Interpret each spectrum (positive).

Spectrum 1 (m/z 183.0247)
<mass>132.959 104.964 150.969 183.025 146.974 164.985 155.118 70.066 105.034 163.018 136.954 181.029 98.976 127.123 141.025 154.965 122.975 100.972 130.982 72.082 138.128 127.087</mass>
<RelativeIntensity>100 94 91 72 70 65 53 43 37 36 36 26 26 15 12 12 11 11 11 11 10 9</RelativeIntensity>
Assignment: Mass differences fit HF to 163.018. No formula scored well. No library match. Retention time: 21.7 min.

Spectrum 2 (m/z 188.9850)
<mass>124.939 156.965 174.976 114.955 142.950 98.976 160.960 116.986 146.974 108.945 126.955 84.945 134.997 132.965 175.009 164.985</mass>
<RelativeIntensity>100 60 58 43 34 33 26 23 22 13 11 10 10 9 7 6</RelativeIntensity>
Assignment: Likely inorganic or metal-containing ion. Retention time: 20.8 min.

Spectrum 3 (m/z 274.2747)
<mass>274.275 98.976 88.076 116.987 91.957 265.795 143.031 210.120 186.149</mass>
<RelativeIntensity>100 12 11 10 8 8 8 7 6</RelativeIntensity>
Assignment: Best ion formula, uncertain: C16H36NO2+. Retention time: 20.8 min.

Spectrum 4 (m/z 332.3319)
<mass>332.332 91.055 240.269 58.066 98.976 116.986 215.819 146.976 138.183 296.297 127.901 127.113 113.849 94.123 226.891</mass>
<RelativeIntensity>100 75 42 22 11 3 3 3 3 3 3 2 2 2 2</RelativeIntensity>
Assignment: Tentative formulas, best first: C23H42N+ 0.63. If C23H42N+: fragments: 240.269 C16H34N+, 91.055 C7H7+, 58.066 C3H8N+. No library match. Retention time: 20.7 min.

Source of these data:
Sample origin: Pseudomonas putida
Acquired on: Q Exactive
Preparation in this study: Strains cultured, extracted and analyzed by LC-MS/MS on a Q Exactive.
Sample metadata: strain: PC2
Study: Tiny Earth JGI strains Batch 1
Tags: Tiny Earth, JGI, Antibiotic Discovery
